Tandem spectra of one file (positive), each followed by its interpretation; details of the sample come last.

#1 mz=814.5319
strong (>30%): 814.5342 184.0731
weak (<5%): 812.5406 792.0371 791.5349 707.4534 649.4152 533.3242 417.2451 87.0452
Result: Ion formula probably C45H78NNaO8P+. Another ion of the same compound would help confirm this. Confidence 0.73. Retention time: 10.6 min.
Assigned peaks: 649.4152: C35H63NaO7P+; 814.5342: C45H78NNaO8P+ (precursor)

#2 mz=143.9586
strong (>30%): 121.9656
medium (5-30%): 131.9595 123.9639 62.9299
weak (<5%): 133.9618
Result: Likely inorganic or metal-containing ion. Confidence 0.80. Retention time: 12.2 min.

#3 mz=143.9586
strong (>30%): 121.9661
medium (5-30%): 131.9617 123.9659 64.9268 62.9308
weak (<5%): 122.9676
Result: Likely inorganic or metal-containing ion. Confidence 0.80. Retention time: 11.7 min.

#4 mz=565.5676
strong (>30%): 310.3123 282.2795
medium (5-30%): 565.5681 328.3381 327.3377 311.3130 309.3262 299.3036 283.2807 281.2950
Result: Ion formula probably C36H73N2O2+. The call may need more than this one scan. Confidence 0.83. Retention time: 13.1 min.
Assigned peaks: 281.2950: C18H37N2+; 282.2795: C18H36NO+; 299.3036: C18H39N2O+; 309.3262: C20H41N2+; 327.3377: C20H43N2O+; 565.5681: C36H73N2O2+ (precursor)
Ranked candidates for C36H72N2O2 [M+H]+: N-[2-(hexadecanoylamino)ethyl]octadecanamide, CCCCCCCCCCCCCCCCCC(=O)NCCNC(=O)CCCCCCCCCCCCCCC (11%); CCCCCCCCCCCCCCCC(=O)NCCN(CC)C(=O)CCCCCCCCCCCCCCC (in silico) (5%); something else (84%)

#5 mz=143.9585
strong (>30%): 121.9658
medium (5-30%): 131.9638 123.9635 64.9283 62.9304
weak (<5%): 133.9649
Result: Likely inorganic or metal-containing ion. Confidence 0.80. Retention time: 12.0 min.

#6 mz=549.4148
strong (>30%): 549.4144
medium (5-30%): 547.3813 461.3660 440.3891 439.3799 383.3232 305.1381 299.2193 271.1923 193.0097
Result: The ion is C31H58NaO6+. This scan alone may not settle the call. Retention time: 11.3 min.

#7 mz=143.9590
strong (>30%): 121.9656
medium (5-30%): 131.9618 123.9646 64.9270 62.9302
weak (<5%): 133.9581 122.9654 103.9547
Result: Likely inorganic or metal-containing ion. Confidence 0.80. Retention time: 12.3 min.

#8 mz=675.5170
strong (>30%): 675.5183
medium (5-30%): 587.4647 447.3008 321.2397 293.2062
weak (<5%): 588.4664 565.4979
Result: Ion formula probably C39H72NaO7+. Retention time: 11.6 min.
Assigned peaks: 293.2062: C16H30NaO3+; 565.4979: C37H66NaO2+; 675.5183: C39H72NaO7+ (precursor)

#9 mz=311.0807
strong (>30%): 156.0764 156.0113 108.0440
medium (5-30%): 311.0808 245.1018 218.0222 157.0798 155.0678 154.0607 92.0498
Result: Likely Sulfadimethoxine, COc1cc(NS(=O)(=O)c2ccc(N)cc2)nc(OC)n1 (C12H14N4O4S, [M+H]+). Class: Benzene and substituted derivatives. Confidence 0.79. Retention time: 4.3 min.
Assigned peaks: 92.0498: C6H6N+ from *c1ccc(N)cc1; 108.0440: C6H6NO+; 154.0607: C6H8N3O2+ from *Nc1cc(OC)nc(OC)n1; 156.0113: C6H6NO2S+ from *S(=O)(=O)c1ccc(N)cc1; 156.0764: C6H10N3O2+ from *Nc1cc(OC)nc(OC)n1; 218.0222: C6H8N3O4S+ from *S(=O)(=O)Nc1cc(OC)nc(OC)n1; 245.1018: C12H13N4O2+ (loss of H2O2S); 311.0808: C12H15N4O4S+ (precursor)
Ranked candidates for C12H14N4O4S [M+H]+: Sulfadimethoxine, COc1cc(NS(=O)(=O)c2ccc(N)cc2)nc(OC)n1 (79%); sulphamoprine, COc1cc(OC)nc(NS(=O)(=O)c2ccc(N)cc2)n1 (9%); Sulfadoxine, COc1ncnc(NS(=O)(=O)c2ccc(N)cc2)c1OC (5%); something else (7%)

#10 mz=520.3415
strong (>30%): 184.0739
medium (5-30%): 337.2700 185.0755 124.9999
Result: Probably LPC 18:2, C26H50NO7P, as [M+H]+. Confidence 0.84. Retention time: 6.7 min.
Assigned peaks: 124.9999: C2H6O4P+; 184.0739: C5H15NO4P+

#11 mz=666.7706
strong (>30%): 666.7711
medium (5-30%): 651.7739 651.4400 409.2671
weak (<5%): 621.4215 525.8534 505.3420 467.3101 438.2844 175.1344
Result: Likely inorganic or metal-containing ion. This scan alone may not settle the call. Confidence 0.71. Retention time: 11.8 min.

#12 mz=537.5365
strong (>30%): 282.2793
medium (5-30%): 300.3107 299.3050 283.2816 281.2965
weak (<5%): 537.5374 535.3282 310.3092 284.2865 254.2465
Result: [M+H]+ of C34H68N2O2; a weak lead is N-[2-(hexadecanoylamino)ethyl]hexadecanamide, CCCCCCCCCCCCCCCC(=O)NCCNC(=O)CCCCCCCCCCCCCCC or something close to it. Class: Fatty Acyls. Confidence 0.68. Retention time: 12.0 min.
Assigned peaks: 281.2965: C18H37N2+; 282.2793: C18H36NO+; 299.3050: C18H39N2O+; 537.5374: C34H69N2O2+ (precursor)
Ranked candidates for C34H68N2O2 [M+H]+: N-[2-(hexadecanoylamino)ethyl]hexadecanamide, CCCCCCCCCCCCCCCC(=O)NCCNC(=O)CCCCCCCCCCCCCCC (68%); something else (32%)

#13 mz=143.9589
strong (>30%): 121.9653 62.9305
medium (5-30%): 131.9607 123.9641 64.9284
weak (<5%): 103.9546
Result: Likely inorganic or metal-containing ion. Confidence 0.80. Retention time: 12.2 min.

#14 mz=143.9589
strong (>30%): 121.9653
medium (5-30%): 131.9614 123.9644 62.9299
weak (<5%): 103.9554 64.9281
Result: Likely inorganic or metal-containing ion. Confidence 0.80. Retention time: 12.8 min.

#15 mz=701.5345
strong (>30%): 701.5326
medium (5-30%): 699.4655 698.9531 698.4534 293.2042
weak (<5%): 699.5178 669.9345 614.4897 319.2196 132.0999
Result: Ion formula probably C41H74NaO7+. This scan alone may not settle the call. Retention time: 11.7 min.

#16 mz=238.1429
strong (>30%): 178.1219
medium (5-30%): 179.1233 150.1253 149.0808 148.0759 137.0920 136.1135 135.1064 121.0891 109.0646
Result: Likely formula C13H19NO3 ([M+H]+, ion C13H20NO3+). Confidence 0.85. Retention time: 5.4 min.
Assigned peaks: 109.0646: C7H9O+; 148.0759: C9H10NO+ (loss of C4H10O2); 178.1219: C11H16NO+ (loss of C2H4O2)

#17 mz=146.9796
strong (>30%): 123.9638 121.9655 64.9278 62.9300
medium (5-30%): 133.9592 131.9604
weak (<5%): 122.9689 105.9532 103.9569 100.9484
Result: Likely inorganic or metal-containing ion. Confidence 0.80. Retention time: 13.1 min.

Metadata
Source given for the study: food metagenome
MS platform: maXis
Material: food
Method: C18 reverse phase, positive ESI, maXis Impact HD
Extract: ethanol-water
Project: GFOP - Food - Plate1-26;28
